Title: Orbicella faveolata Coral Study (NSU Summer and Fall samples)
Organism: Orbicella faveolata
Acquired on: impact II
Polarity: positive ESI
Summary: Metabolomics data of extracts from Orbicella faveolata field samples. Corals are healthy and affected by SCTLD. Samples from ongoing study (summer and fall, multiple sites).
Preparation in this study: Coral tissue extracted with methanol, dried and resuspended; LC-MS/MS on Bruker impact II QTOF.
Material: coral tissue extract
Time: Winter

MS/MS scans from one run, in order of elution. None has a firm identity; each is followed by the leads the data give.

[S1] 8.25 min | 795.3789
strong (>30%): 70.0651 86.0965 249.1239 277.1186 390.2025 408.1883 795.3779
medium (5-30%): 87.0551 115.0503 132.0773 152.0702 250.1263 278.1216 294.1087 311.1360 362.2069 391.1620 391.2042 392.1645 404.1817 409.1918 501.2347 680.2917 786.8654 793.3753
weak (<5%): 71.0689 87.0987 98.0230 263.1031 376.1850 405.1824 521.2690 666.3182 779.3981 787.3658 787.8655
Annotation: Low-mass fragments fit 152.0702 C8H10NO2+, 115.0503 C4H7N2O2+, 87.0551 C3H7N2O+, 86.0965 C5H12N+, 70.0651 C4H8N+. No formula scored well. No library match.

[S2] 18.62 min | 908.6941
strong (>30%): 104.1070 [C5H14NO+] 908.6954 [precursor]
medium (5-30%): 132.1019 [C6H14NO2+] 184.0740
weak (<5%): 105.1107 178.1074 [C7H16NO4+]
Annotation: Best ion formula, uncertain: C56H94NO8+.

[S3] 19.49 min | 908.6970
strong (>30%): 104.1069 [C5H14NO+] 132.1016 [C6H14NO2+] 892.6268 908.6938 [precursor]
medium (5-30%): 184.0736 893.6313
weak (<5%): 86.0972 105.1106 178.1084 792.5839
Annotation: Best ion formula, uncertain: C56H94NO8+.

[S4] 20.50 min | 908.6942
strong (>30%): 104.1073 [C5H14NO+] 905.5668 908.6957 [precursor]
medium (5-30%): 132.1018 [C6H14NO2+] 184.0725 906.5703
weak (<5%): 538.2532 626.2713
Annotation: Best ion formula, uncertain: C56H94NO8+.

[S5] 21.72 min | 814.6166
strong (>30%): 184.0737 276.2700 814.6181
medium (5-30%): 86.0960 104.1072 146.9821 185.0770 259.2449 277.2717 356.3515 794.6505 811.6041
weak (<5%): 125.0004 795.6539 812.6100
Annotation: Low-mass fragments fit 104.1072 C5H14NO+, 86.0960 C5H12N+. No formula scored well. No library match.

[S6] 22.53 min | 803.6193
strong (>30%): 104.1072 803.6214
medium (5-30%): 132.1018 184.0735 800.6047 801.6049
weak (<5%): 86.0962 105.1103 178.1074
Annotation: Best ion formula, uncertain: C48H84NO8+.

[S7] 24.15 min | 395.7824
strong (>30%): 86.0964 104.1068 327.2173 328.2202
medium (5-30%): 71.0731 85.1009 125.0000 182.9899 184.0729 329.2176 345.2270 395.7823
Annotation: Low-mass fragments fit 104.1068 C5H14NO+, 86.0964 C5H12N+, 85.1009 C6H13+. No formula scored well. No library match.
